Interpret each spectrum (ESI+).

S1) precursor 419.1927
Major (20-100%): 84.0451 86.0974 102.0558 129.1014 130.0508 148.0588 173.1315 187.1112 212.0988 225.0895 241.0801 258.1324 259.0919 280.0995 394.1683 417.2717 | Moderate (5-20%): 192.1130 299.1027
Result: By mass alone: 130.0508 C5H8NO3+, 102.0558 C4H8NO2+, 84.0451 C4H6NO+. Commonly read as 84.0451 (glutamate or glutamine fragment), though other structures fit. No confident formula. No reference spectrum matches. tR 1.5 min.

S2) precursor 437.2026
Major (20-100%): 129.1056 136.0764 [C8H10NO+] 203.1032 [C8H15N2O4+] 207.1159 [C16H15+] 280.1171 [C14H18NO5+] | Moderate (5-20%): 82.0674 86.0957 [C5H12N+] 114.0616 116.0695 137.0800 152.0848 197.1341 204.1071 229.1343 [C14H17N2O+] 244.1309 259.1455 [C15H19N2O2+] 354.1817 405.1711
Result: Tentative composition C20H29N4O7+. A better scan would help confirm this. Confidence 0.73. tR 1.5 min.

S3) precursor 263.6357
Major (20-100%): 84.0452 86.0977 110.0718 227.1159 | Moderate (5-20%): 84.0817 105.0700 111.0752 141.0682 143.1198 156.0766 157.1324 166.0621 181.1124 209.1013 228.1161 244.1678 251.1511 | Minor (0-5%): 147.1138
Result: No confident formula. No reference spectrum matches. tR 1.5 min.

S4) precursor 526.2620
Major (20-100%): 110.0724 227.1141 [C9H15N4O3+] | Moderate (5-20%): 84.0819 86.0966 [C5H12N+] 111.0790 138.0695 156.0762 [C6H10N3O2+] 164.1066 [C10H14NO+] 187.1082 [C8H15N2O3+] 209.1068 [C14H13N2+] 228.1166 230.1403 [C12H16N5+] 244.1327 [C15H18NO2+] 251.1471 [C7H19N6O4+] 282.1460 409.2195 [C18H29N6O5+] 437.2224 [C15H31N7O8+•] 526.2692
Result: Tentative composition C22H36N7O8+. Confidence 0.55. tR 1.6 min.

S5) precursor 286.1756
Major (20-100%): 105.0705 [C8H9+] 116.0711 [C5H10NO2+] 134.0968 [C9H12N+] 266.1387 | Moderate (5-20%): 79.0554 84.0810 [C5H10N+] 86.0977 120.0822 129.1042 143.1171 [C7H15N2O+] 248.1285 | Minor (0-5%): 95.0496 103.0533 106.0764 143.0609 146.0977 200.1099 267.1427
Result: Likely formula C13H23N3O4 ([M+H]+, ion C13H24N3O4+). A better scan would help confirm this. Confidence 0.81. tR 1.6 min.
Ranked candidates for C13H23N3O4 [M+H]+: CC(C)CC(N)C(=O)NCC(=O)N1CCCC1C(=O)O (0.12); Ile-Gly-Pro, CCC(C)C(N)C(=O)NCC(=O)N1CCCC1C(=O)O (0.08); Gly-Leu-Pro, CC(C)CC(NC(=O)CN)C(=O)N1CCCC1C(=O)O (0.07); Gly-Ile-Pro, CCC(C)C(NC(=O)CN)C(=O)N1CCCC1C(=O)O (0.06); Val-Ala-Pro, CC(NC(=O)C(N)C(C)C)C(=O)N1CCCC1C(=O)O (0.06); something else (0.61)

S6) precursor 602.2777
Major (20-100%): 86.0979 171.0763 [C7H11N2O3+] 256.1687 [C17H22NO+] 260.1633 284.1644 [C18H22NO2+] 343.1278 [C15H21NO8+•] 430.2356 431.2345 [C15H35N4O10+] 456.2050 [C14H30N7O10+] 600.3068 | Moderate (5-20%): 86.0602 [C4H8NO+] 98.0623 143.1184 [C7H15N2O+] 147.0766 [C5H11N2O3+] 257.1710 [C10H21N6O2+] 328.1862 371.1942 507.2042 [C18H31N6O11+ (C6H9N lost)]
Result: Likely formula C24H39N7O11 ([M+H]+, ion C24H40N7O11+). A better scan would help confirm this. Confidence 0.89. tR 1.6 min.

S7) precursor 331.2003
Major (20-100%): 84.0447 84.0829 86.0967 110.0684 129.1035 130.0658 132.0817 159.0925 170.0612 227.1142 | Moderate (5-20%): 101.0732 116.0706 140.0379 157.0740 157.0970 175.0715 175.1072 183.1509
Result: By mass alone: 132.0817 C9H10N+, 130.0658 C9H8N+, 116.0706 C5H10NO2+, 86.0967 C5H12N+, 84.0447 C4H6NO+. Commonly read as 130.0658 (indole methylene), 86.0967 (leucine or isoleucine immonium), 84.0447 (glutamate or glutamine fragment), though other structures fit. No confident formula. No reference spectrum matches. tR 1.6 min.

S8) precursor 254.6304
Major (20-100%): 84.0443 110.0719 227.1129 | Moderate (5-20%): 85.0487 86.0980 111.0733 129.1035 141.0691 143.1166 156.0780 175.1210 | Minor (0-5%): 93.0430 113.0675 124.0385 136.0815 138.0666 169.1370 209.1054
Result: No confident formula. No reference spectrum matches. tR 1.6 min.

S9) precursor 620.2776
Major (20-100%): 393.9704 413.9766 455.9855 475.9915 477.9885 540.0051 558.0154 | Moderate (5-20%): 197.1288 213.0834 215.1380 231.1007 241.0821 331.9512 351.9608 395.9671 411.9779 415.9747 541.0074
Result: The ion is C25H42N5O13+. A better scan would help confirm this. Some main peaks are unassigned, so the spectrum may be mixed. tR 1.6 min.

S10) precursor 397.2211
Major (20-100%): 83.0614 84.0451 [C4H6NO+] 84.0823 86.0603 [C4H8NO+] 110.0728 132.1019 [C6H14NO2+] 138.0676 [C8H10O2+•] 141.1068 227.1161 [C11H17NO4+•] 284.1055 315.1534 [C12H21N5O5+•] | Moderate (5-20%): 86.0955 [C5H12N+] 121.0398 [C6H5N2O+] 129.1044 166.0918 183.0894 [C9H13NO3+•] 215.1388 [C10H19N2O3+] 297.1485
Result: Tentative composition C17H29N6O5+. A better scan would help confirm this. Confidence 0.70. tR 1.6 min.

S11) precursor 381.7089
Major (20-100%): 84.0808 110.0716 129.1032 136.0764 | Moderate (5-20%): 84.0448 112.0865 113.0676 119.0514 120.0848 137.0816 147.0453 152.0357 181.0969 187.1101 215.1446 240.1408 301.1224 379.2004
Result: By mass alone: 136.0764 C8H10NO+, 112.0865 C5H10N3+, 84.0808 C5H10N+, 84.0448 C4H6NO+. Commonly read as 136.0764 (tyrosine immonium), 84.0808 (lysine or pipecolate immonium), though other structures fit. No confident formula. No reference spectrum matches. tR 1.6 min.

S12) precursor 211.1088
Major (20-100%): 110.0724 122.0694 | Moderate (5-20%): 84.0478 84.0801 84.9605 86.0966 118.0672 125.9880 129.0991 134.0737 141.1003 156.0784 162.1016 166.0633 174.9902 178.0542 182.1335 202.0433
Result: By mass alone: 86.0966 C5H12N+, 84.0801 C5H10N+. Commonly read as 86.0966 (leucine or isoleucine immonium), 84.0801 (lysine or pipecolate immonium), though other structures fit. No confident formula. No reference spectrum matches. tR 1.6 min.

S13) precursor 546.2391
Major (20-100%): 129.1027 [C6H13N2O+] 148.0608 157.0997 185.0901 [C6H11N5O2+•] 187.1080 [C8H15N2O3+] 235.0925 [C8H15N2O6+] 332.1461 [C13H22N3O7+] | Moderate (5-20%): 110.0678 112.0872 [C5H10N3+] 142.0861 [C7H12NO2+] 171.0754 236.0948 240.1066 286.1084 290.1699 [C12H24N3O5+] 333.1466 340.1455 [C10H22N5O8+] 431.1150
Result: Tentative composition C22H36N5O11+. A better scan would help confirm this. Confidence 0.78. tR 1.7 min.

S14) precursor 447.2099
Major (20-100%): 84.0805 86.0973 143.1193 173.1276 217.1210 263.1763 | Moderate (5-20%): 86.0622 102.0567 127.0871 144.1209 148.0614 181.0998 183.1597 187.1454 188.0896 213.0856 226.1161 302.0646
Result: By mass alone: 127.0871 C6H11N2O+, 86.0973 C5H12N+, 84.0805 C5H10N+. Commonly read as 86.0973 (leucine or isoleucine immonium), 84.0805 (lysine or pipecolate immonium), though other structures fit. No confident formula. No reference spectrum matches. tR 1.7 min.

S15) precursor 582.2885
Major (20-100%): 110.0730 187.1102 [C11H13N3+•] 357.1742 454.2277 459.2545 [C19H35N6O7+] | Moderate (5-20%): 183.1118 [C9H15N2O2+] 226.1281 [C8H20NO6+] 244.1255 [C5H18N5O6+] 290.1550 [C20H20NO+] 345.6981 378.1740 398.9967 452.1018 481.0721 515.1671 526.2725 [C23H38N6O8+•] 579.3323 582.2897 [C25H40N7O9+ precursor]
Result: Tentative composition C25H40N7O9+. A better scan would help confirm this. Confidence 0.66. tR 1.7 min.
Ranked candidates for C25H39N7O9 [M+H]+: CC(N)C(=O)NCC(=O)N1CCCC1C(=O)N1CC(O)CC1C(=O)NCC(=O)N1CCCC1C(=O)NC(C)C(=O)O (in silico) (0.10); something else (0.90)

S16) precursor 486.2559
Major (20-100%): 86.0981 129.1027 [C6H13N2O+] 131.1185 [C6H15N2O+] 245.1143 [C10H17N2O5+] | Moderate (5-20%): 84.0440 [C4H6NO+] 86.0644 115.0860 [C5H11N2O+] 116.0702 [C5H10NO2+] 158.0463 [C7H4N5+] 171.0781 [C10H9N3+•] 187.1111 [C13H15O+] 214.1555 [C10H20N3O2+] 229.1498 242.1473 246.1169 247.1146 326.0893 419.1628
Result: Tentative composition C21H36N5O8+. Confidence 0.58. tR 1.7 min.

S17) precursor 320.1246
Major (20-100%): 110.0720 [C5H8N3+] 130.0666 132.0823 141.0658 [C6H9N2O2+] 144.0823 159.0920 [C10H11N2+] 170.0596 [C11H8NO+] | Moderate (5-20%): 84.0469 84.0811 [C5H10N+] 86.0979 96.0452 [C5H6NO+] 102.0551 [C4H8NO2+] 129.1034 145.0891 158.0922 [C6H12N3O2+] 160.0963 173.1311 303.0996
Result: Likely formula C15H17N3O5 ([M+H]+, ion C15H18N3O5+). Class: Carboxylic acids and derivatives. Confidence 0.87. tR 1.8 min.
Ranked candidates for C15H17N3O5 [M+H]+: Tryptophyl-Aspartate, NC(Cc1c[nH]c2ccccc12)C(=O)NC(CC(=O)O)C(=O)O (0.39); aspartyltryptophan, NC(CC(=O)O)C(=O)NC(Cc1c[nH]c2ccccc12)C(=O)O (0.06); CC(NC(=O)C(N)Cc1c[nH]c2ccccc12)(C(=O)O)C(=O)O (in silico) (0.06); something else (0.49)

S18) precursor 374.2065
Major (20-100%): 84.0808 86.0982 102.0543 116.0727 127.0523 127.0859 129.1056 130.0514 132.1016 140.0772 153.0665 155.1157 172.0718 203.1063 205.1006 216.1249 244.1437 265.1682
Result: By mass alone: 102.0543 C4H8NO2+, 84.0808 C5H10N+. Commonly read as 84.0808 (lysine or pipecolate immonium), though other structures fit. No confident formula. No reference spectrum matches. tR 1.8 min.

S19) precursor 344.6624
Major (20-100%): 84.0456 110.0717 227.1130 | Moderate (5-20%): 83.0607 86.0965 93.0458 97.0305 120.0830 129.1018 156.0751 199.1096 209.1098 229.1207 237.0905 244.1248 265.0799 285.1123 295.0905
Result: By mass alone: 86.0965 C5H12N+, 83.0607 C4H7N2+. Commonly read as 86.0965 (leucine or isoleucine immonium), though other structures fit. No confident formula. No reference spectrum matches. tR 1.8 min.

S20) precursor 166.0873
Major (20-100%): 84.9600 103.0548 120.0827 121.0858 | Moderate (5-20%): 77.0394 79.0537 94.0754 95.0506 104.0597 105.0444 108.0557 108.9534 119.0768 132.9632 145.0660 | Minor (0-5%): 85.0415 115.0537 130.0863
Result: Tentative composition C9H12NO2+. A better scan would help confirm this. tR 1.8 min.

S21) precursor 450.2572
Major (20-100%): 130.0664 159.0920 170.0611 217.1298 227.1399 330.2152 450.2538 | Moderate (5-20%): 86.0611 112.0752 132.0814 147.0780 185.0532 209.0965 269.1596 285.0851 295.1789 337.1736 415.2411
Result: By mass alone: 132.0814 C9H10N+. No confident formula. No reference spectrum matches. tR 1.8 min.

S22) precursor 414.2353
Major (20-100%): 84.0448 [C4H6NO+] 86.0964 [C5H12N+] 115.0865 [C5H11N2O+] 120.0804 [C8H10N+] 127.0881 129.1019 [C6H13N2O+] 130.0504 [C5H8NO3+] 147.0781 [C8H9N3+•] 155.0839 187.1082 [C8H15N2O3+] 260.1606 [C11H22N3O4+] 368.2071 [C17H28N4O5+•] | Moderate (5-20%): 195.0780 [C12H9N3+•] 199.1091 215.1365 240.1697 [C12H22N3O2+] 268.1717 341.2077 [C17H29N2O5+ (CH3N3O lost)]
Result: Tentative composition C18H32N5O6+. A better scan would help confirm this. Confidence 0.77. tR 1.9 min.
Ranked candidates for C18H31N5O6 [M+H]+: CC(C)CC(NC(=O)CNC(=O)C1CCCN1)C(=O)NC(CCC(N)=O)C(=O)O (0.16); something else (0.84)

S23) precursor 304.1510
Major (20-100%): 86.0965 [C5H12N+] 100.0393 [C4H6NO2+] 127.0532 129.1037 132.1036 145.0613 [C5H9N2O3+] | Moderate (5-20%): 84.0448 [C4H6NO+] 84.0818 85.0402 [C3H5N2O+] 99.0540 127.0852 140.0788 143.1182 [C7H15N2O+] 159.1151 171.1126 [C8H15N2O2+] 225.1256 240.1374 277.0008
Result: Tentative composition C12H22N3O6+. Confidence 0.71. tR 1.9 min.
Ranked candidates for C12H21N3O6 [M+H]+: Asp-Gly-Leu, CC(C)CC(NC(=O)CNC(=O)C(N)CC(=O)O)C(=O)O (0.14); Gly-Asp-Ile, CCC(C)C(NC(=O)C(CC(=O)O)NC(=O)CN)C(=O)O (0.12); Asp-Gly-Ile, CCC(C)C(NC(=O)CNC(=O)C(N)CC(=O)O)C(=O)O (0.11); Gly-Asp-Leu, CC(C)CC(NC(=O)C(CC(=O)O)NC(=O)CN)C(=O)O (0.10); Leu-Gly-Asp, CC(C)CC(N)C(=O)NCC(=O)NC(CC(=O)O)C(=O)O (0.05); something else (0.48)

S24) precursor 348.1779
Major (20-100%): 84.0832 86.0963 [C5H12N+] 102.0550 [C4H8NO2+] 110.0714 [C5H8N3+] 126.0573 129.1016 [C6H13N2O+] 144.0685 [C9H8N2+•] 147.0773 [C5H11N2O3+] 171.0784 [C10H9N3+•] 189.0893 [C10H11N3O+•] 217.0825 [C8H13N2O5+] 244.1275 252.1120 291.1190 [C11H19N2O7+ (C3H7N lost)] 303.1204 [C12H19N2O7+ (C2H7N lost)] 339.1409 | Moderate (5-20%): 154.0516 [C10H6N2+•] 235.0826 [C9H15O7+]
Result: Tentative composition C14H26N3O7+. A better scan would help confirm this. Confidence 0.70. tR 1.9 min.

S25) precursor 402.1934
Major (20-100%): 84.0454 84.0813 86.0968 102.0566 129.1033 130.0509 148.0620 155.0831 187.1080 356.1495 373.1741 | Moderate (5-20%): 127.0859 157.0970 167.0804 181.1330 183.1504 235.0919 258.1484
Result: By mass alone: 86.0968 C5H12N+, 84.0813 C5H10N+. Commonly read as 86.0968 (leucine or isoleucine immonium), 84.0813 (lysine or pipecolate immonium), though other structures fit. No confident formula. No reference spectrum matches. tR 1.9 min.

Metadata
Organism: Enterococcus faecium
Instrument: maXis
Material: bacterial culture
Extract: methanol
Medium: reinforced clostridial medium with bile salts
Strain: Enterococcus faecium ERV165
Time: 72 h anaerobic incubation
Method: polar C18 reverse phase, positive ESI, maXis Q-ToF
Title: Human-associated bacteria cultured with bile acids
